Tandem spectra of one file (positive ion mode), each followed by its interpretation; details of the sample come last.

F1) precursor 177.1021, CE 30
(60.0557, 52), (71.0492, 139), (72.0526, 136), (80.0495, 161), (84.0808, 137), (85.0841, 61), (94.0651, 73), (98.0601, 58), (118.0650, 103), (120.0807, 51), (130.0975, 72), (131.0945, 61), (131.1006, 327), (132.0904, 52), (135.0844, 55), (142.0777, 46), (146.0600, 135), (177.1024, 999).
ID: Precursor loses CH5N to 146.0600. Low-mass fragments fit 120.0807 C8H10N+, 118.0650 C8H8N+, 98.0601 C5H8NO+, 94.0651 C6H8N+, 84.0808 C5H10N+, 80.0495 C5H6N+, 71.0492 C4H7O+.

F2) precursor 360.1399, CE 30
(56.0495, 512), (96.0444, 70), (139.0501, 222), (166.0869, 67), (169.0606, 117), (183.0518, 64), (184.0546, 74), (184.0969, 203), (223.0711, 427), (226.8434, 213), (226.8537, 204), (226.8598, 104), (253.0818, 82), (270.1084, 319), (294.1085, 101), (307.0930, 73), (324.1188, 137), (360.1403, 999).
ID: Tentatively Cn1cc(C2OC(CO)C(O)C2O)c(=O)n(CCC(N)C(=O)O)c1=O or a related isomer (C14H21N3O8, [M+H]+).
Structure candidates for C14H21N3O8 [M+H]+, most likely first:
- Cn1cc(C2OC(CO)C(O)C2O)c(=O)n(CCC(N)C(=O)O)c1=O: 0.34
- CC1(c2c[nH]c(=O)n(CCC(N)C(=O)O)c2=O)OC(CO)C(O)C1O: 0.08
- CC1(C2OC(CO)C(O)C2O)C=NC(=O)N(CCC(N)C(=O)O)C1=O: 0.07
- something else: 0.51
Annotated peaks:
- 56.0495 C3H6N+
- 96.0444 C5H6NO+
- 139.0501 C6H7N2O2+
- 166.0869 C9H12NO2+
- 169.0606 C7H9N2O3+
- 183.0518 C8H9NO4+•
- 184.0969 C9H14NO3+
- 223.0711 C10H11N2O4+
- 253.0818 C11H13N2O5+
- 270.1084 C11H16N3O5+
- 294.1085 C13H16N3O5+
- 307.0930 C14H15N2O6+
- 324.1188 C14H18N3O6+
- 360.1403 C14H22N3O8+ (precursor)

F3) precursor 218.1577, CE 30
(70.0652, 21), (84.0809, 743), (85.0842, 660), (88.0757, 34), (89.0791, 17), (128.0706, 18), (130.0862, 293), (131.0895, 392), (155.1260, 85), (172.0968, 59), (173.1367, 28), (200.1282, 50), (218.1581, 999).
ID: Composition C10H21N2O3+; not identified further. The selected precursor is its M+1 isotope peak.

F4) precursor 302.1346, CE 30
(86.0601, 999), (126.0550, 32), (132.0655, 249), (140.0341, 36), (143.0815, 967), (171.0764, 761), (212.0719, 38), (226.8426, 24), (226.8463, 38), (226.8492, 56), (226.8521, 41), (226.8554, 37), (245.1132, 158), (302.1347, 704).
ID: Likely NCC(=O)N1CC(O)CC1C(=O)N1CC(O)CC1C(=O)O or a close isomer (C12H19N3O6, [M+H]+).
Structure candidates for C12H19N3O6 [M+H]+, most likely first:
- NCC(=O)N1CC(O)CC1C(=O)N1CC(O)CC1C(=O)O: 0.71
- NCC(=O)N1CC(O)CC1C(=O)N1CCC(O)C1C(=O)O: 0.03
- something else: 0.26
Annotated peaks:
- 86.0601 C4H8NO+
- 132.0655 C5H10NO3+
- 143.0815 C6H11N2O2+
- 171.0764 C7H11N2O3+
- 245.1132 C10H17N2O5+
- 302.1347 C12H20N3O6+ (precursor)

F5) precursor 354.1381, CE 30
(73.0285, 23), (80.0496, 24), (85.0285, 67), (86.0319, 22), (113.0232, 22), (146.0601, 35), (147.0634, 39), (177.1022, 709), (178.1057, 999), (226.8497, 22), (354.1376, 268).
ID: Ion formula probably C16H21N2O7+. The selected precursor is its M+1 isotope peak.

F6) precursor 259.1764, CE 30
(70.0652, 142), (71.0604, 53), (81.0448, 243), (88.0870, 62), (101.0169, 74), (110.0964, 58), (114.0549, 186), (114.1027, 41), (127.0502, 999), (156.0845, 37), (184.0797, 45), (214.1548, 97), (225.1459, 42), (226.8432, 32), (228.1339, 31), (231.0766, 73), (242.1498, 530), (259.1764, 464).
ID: C11H23N4O3+; most likely C11H22N4O3 as [M+H]+. No structure assigned.
Annotated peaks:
- 70.0652 C4H8N+
- 71.0604 C3H7N2+
- 81.0448 C4H5N2+
- 88.0870 C3H10N3+
- 110.0964 C7H12N+
- 114.0549 C5H8NO2+
- 114.1027 C5H12N3+
- 127.0502 C5H7N2O2+
- 214.1548 C10H20N3O2+
- 242.1498 C11H20N3O3+
- 259.1764 C11H23N4O3+ (precursor)

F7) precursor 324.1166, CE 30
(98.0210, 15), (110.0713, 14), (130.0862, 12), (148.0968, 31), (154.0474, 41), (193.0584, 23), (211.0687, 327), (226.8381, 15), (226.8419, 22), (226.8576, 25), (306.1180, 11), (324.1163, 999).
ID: Ion formula probably C12H19N3NaO6+.
Annotated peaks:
- 98.0210 C2H5NNaO2+
- 110.0713 C5H8N3+
- 148.0968 C6H14NO3+
- 154.0474 C5H9NNaO3+
- 193.0584 C7H10N2NaO3+
- 211.0687 C7H12N2NaO4+
- 324.1163 C12H19N3NaO6+ (precursor)

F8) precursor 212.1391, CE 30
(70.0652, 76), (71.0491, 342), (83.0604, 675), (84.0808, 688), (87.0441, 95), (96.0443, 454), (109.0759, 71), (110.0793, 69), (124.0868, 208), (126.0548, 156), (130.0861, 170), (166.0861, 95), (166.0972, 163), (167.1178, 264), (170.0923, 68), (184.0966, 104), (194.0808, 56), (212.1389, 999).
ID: Ion formula probably C10H18N3O2+. Likely class: Carboxylic acids and derivatives.
Annotated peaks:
- 70.0652 C4H8N+
- 71.0491 C4H7O+
- 83.0604 C4H7N2+
- 84.0808 C5H10N+
- 87.0441 C4H7O2+
- 96.0443 C5H6NO+
- 109.0759 C6H9N2+
- 124.0868 C6H10N3+
- 126.0548 C6H8NO2+
- 130.0861 C6H12NO2+
- 166.0861 C9H12NO2+
- 166.0972 C8H12N3O+
- 167.1178 C9H15N2O+
- 170.0923 C7H12N3O2+
- 212.1389 C10H18N3O2+ (precursor)

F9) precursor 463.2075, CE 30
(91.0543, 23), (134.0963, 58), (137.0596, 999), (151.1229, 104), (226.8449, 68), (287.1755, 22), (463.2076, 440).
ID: Tentative formulas, best first: C23H31N2O8+ (score 0.61, explains 83%). Under C23H31N2O8+: assigned ions: 151.1229 C9H15N2+, 137.0596 C8H9O2+, 134.0963 C9H12N+.

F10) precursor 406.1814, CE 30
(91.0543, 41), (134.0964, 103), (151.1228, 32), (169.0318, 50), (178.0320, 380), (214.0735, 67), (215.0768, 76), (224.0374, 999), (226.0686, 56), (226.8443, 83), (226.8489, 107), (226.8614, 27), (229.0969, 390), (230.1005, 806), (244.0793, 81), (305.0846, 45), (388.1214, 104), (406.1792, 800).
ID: Composition C16H28N3O9+; not identified further. This scan alone may not settle the call.

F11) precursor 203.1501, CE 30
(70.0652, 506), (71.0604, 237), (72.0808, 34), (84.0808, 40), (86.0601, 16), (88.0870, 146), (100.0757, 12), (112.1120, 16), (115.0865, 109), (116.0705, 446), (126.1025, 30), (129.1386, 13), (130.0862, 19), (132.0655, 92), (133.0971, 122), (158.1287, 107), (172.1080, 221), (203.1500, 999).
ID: [M+H]+ of C8H18N4O2; best candidate, uncertain: Symmetric dimethylarginine, CN=C(NC)NCCCC(N)C(=O)O.
Structure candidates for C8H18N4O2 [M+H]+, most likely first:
- Symmetric dimethylarginine, CN=C(NC)NCCCC(N)C(=O)O: 0.51
- N,N-dimethylarginine, [H]N=C(NCCCC(N)C(=O)O)N(C)C: 0.12
- something else: 0.37
Annotated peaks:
- 70.0652 C4H8N+
- 71.0604 C3H7N2+
- 72.0808 C4H10N+
- 84.0808 C5H10N+
- 88.0870 C3H10N3+
- 115.0865 C5H11N2O+
- 116.0705 C5H10NO2+
- 126.1025 C6H12N3+
- 133.0971 C5H13N2O2+
- 158.1287 C7H16N3O+
- 172.1080 C7H14N3O2+
- 203.1500 C8H19N4O2+ (precursor)

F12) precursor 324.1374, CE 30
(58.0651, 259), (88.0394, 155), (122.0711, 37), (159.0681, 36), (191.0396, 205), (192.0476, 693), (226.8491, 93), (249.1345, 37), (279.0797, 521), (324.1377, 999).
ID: Precursor loses C2H7N to 279.0797. Tentative formulas, best first: C15H22N3O3S+ (score 0.88, explains 87%). Top candidate: [M+H]+ of C15H21N3O3S. Under C15H22N3O3S+: main product ions: 279.0797 C13H15N2O3S+, 192.0476 C10H10NOS+, 122.0711 C6H8N3+, 88.0394 C3H6NO2+, 58.0651 C3H8N+.

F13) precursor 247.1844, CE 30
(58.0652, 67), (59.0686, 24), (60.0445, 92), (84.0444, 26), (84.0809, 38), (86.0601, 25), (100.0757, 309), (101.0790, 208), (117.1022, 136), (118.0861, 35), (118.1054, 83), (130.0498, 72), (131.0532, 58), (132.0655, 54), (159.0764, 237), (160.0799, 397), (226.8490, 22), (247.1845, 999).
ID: Ion formula probably C11H24N3O3+. The selected precursor is its M+1 isotope peak.

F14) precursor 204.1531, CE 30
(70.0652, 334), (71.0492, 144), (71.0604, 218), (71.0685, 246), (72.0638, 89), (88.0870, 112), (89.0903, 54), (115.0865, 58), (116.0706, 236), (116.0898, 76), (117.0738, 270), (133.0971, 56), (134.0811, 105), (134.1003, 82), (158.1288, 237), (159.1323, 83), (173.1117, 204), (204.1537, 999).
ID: Tentatively Symmetric dimethylarginine, CN=C(NC)NCCCC(N)C(=O)O or a related isomer (C8H18N4O2, [M+H]+). The selected precursor is its M+1 isotope peak.

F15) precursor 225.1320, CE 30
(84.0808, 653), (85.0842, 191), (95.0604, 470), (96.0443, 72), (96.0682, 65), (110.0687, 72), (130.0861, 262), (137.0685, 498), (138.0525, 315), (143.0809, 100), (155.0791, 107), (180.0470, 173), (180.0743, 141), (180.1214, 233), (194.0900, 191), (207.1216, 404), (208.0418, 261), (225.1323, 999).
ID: C8H18N4NaO2+; most likely C8H18N4O2 as [M+Na]+. No structure assigned. Likely class: Carboxylic acids and derivatives.
Structure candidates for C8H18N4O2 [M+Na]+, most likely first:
- Symmetric dimethylarginine, CN=C(NC)NCCCC(N)C(=O)O: 0.26
- N,N-dimethylarginine, [H]N=C(NCCCC(N)C(=O)O)N(C)C: 0.11
- something else: 0.63
Annotated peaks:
- 84.0808 C5H10N+
- 95.0604 C5H7N2+
- 96.0443 C5H6NO+
- 110.0687 C3H9N3Na+
- 130.0861 C6H12NO2+
- 137.0685 C5H10N2NaO+
- 138.0525 C5H9NNaO2+
- 143.0809 C6H11N2O2+
- 155.0791 C5H12N2NaO2+
- 180.0743 C6H11N3NaO2+
- 194.0900 C7H13N3NaO2+
- 207.1216 C8H16N4NaO+
- 225.1323 C8H18N4NaO2+ (precursor)

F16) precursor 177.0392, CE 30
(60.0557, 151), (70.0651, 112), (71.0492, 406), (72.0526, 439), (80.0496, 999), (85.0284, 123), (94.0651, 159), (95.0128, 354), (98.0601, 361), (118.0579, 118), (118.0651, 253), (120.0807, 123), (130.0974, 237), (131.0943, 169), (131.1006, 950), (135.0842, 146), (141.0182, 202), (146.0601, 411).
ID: Precursor loses 2 H2O to 141.0182. Low-mass fragments fit 98.0601 C5H8NO+, 85.0284 C4H5O2+, 71.0492 C4H7O+.

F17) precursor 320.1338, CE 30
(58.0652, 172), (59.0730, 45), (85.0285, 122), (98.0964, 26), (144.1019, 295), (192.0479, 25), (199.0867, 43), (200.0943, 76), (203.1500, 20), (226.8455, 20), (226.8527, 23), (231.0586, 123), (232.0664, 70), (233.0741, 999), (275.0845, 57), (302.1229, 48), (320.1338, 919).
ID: Composition C13H22NO8+; not identified further. This scan alone may not settle the call.

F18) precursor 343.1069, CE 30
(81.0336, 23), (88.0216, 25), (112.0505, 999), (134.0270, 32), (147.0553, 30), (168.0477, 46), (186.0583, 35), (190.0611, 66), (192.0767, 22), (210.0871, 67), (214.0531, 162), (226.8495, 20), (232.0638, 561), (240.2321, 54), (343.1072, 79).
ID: C13H19N4O5S+; most likely C13H18N4O5S as [M+H]+. No structure assigned. Likely class: Carboxylic acids and derivatives.
Structure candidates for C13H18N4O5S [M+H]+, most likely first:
- Nc1ccn(C2OC(CSCCC(N)C(=O)O)=CC2O)c(=O)n1: 0.44
- something else: 0.56
Annotated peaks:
- 112.0505 C4H6N3O+
- 168.0477 C8H10NOS+
- 190.0611 C9H8N3O2+
- 210.0871 C9H12N3O3+
- 214.0531 C9H12NO3S+
- 232.0638 C9H14NO4S+
- 343.1072 C13H19N4O5S+ (precursor)

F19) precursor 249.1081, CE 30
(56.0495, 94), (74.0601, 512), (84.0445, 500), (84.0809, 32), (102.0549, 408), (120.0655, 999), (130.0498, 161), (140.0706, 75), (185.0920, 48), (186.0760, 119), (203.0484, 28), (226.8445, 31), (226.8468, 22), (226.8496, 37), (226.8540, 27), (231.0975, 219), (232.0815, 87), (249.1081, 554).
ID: [M+H]+ of C9H16N2O6, probably gamma-glutamylthreonine, CC(O)C(NC(=O)CCC(N)C(=O)O)C(=O)O. Likely class: Carboxylic acids and derivatives.
Structure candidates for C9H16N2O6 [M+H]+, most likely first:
- gamma-glutamylthreonine, CC(O)C(NC(=O)CCC(N)C(=O)O)C(=O)O: 0.77
- something else: 0.23
Annotated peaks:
- 56.0495 C3H6N+
- 74.0601 C3H8NO+
- 84.0445 C4H6NO+
- 102.0549 C4H8NO2+
- 120.0655 C4H10NO3+
- 130.0498 C5H8NO3+
- 140.0706 C7H10NO2+
- 185.0920 C8H13N2O3+
- 186.0760 C8H12NO4+
- 231.0975 C9H15N2O5+
- 232.0815 C9H14NO6+
- 249.1081 C9H17N2O6+ (precursor)

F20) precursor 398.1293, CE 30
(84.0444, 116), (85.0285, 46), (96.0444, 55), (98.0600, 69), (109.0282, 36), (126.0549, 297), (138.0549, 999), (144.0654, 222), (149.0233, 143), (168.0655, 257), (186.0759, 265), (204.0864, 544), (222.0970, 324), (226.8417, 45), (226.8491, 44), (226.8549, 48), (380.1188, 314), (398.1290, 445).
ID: Tentatively beta-GlcpA-(1->3)-GalpNAc, CC(=O)NC1C(O)OC(CO)C(O)C1OC1OC(C(=O)O)C(O)C(O)C1O or a related isomer (C14H23NO12, [M+H]+). Likely class: Organooxygen compounds.
Structure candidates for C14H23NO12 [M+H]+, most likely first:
- beta-GlcpA-(1->3)-GalpNAc, CC(=O)NC1C(O)OC(CO)C(O)C1OC1OC(C(=O)O)C(O)C(O)C1O: 0.56
- alpha-GlcNAc-(1->4)-GlcA, CC(=O)NC1C(OC2C(C(=O)O)OC(O)C(O)C2O)OC(CO)C(O)C1O: 0.04
- something else: 0.40
Annotated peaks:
- 84.0444 C4H6NO+
- 85.0285 C4H5O2+
- 96.0444 C5H6NO+
- 98.0600 C5H8NO+
- 126.0549 C6H8NO2+
- 138.0549 C7H8NO2+
- 144.0654 C6H10NO3+
- 149.0233 C8H5O3+
- 168.0655 C8H10NO3+
- 186.0759 C8H12NO4+
- 204.0864 C8H14NO5+
- 222.0970 C8H16NO6+
- 380.1188 C14H22NO11+
- 398.1290 C14H24NO12+ (precursor)

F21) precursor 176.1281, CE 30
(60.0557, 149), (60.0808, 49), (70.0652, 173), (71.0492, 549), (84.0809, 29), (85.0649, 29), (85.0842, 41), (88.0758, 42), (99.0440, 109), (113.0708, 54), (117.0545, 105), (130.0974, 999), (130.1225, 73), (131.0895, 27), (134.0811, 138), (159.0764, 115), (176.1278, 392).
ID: Composition C8H18NO3+; not identified further.

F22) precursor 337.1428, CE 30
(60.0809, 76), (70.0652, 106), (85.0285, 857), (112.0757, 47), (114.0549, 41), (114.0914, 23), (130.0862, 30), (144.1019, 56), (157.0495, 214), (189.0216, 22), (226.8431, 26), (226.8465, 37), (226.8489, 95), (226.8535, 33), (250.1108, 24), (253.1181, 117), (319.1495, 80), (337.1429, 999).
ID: C13H25N2O6S+; most likely C13H24N2O6S as [M+H]+. No structure assigned.
Structure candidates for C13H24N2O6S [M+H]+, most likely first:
- C[N+](C)(C)CC(CC(=O)[O-])OC(=O)CCSCC(N)C(=O)O (in silico): 0.14
- something else: 0.86
Annotated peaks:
- 60.0809 C3H10N+
- 70.0652 C4H8N+
- 85.0285 C4H5O2+
- 112.0757 C6H10NO+
- 114.0549 C5H8NO2+
- 144.1019 C7H14NO2+
- 157.0495 C7H9O4+
- 253.1181 C12H17N2O4+
- 337.1429 C13H25N2O6S+ (precursor)

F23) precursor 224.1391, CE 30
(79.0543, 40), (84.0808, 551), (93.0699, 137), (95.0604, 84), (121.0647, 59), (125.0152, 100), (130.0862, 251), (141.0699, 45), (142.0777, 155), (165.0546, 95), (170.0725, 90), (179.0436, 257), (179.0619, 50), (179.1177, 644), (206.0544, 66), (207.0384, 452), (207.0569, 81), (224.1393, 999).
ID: Ion formula probably C11H18N3O2+. This spectrum alone may not be enough to confirm it.
Annotated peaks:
- 79.0543 C6H7+
- 84.0808 C5H10N+
- 93.0699 C7H9+
- 95.0604 C5H7N2+
- 121.0647 C8H9O+
- 130.0862 C6H12NO2+
- 179.1177 C10H15N2O+
- 224.1393 C11H18N3O2+ (precursor)

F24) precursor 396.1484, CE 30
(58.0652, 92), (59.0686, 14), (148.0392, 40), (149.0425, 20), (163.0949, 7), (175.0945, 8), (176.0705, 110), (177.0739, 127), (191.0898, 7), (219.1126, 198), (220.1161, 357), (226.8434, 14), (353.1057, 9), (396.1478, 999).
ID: Composition C18H23N2O8+; not identified further. The selected precursor is its M+1 isotope peak.

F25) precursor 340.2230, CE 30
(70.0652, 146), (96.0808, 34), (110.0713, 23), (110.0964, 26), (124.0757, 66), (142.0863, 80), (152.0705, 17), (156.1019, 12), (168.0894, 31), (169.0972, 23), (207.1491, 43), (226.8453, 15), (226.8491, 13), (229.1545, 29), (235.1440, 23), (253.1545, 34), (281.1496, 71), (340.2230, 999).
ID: Precursor loses C3H9N to 281.1496. Tentative formulas, best first: C17H30N3O4+ (score 0.69, explains 90%). Top candidate: [M+H]+ of C17H29N3O4. Under C17H30N3O4+: assigned ions: 281.1496 C14H21N2O4+, 253.1545 C13H21N2O3+, 235.1440 C13H19N2O2+, 229.1545 C11H21N2O3+, 207.1491 C12H19N2O+, 169.0972 C8H13N2O2+, 156.1019 C8H14NO2+, 152.0705 C8H10NO2+, 142.0863 C7H12NO2+, 124.0757 C7H10NO+, 110.0964 C7H12N+, 110.0713 C5H8N3+, 96.0808 C6H10N+, 70.0652 C4H8N+.
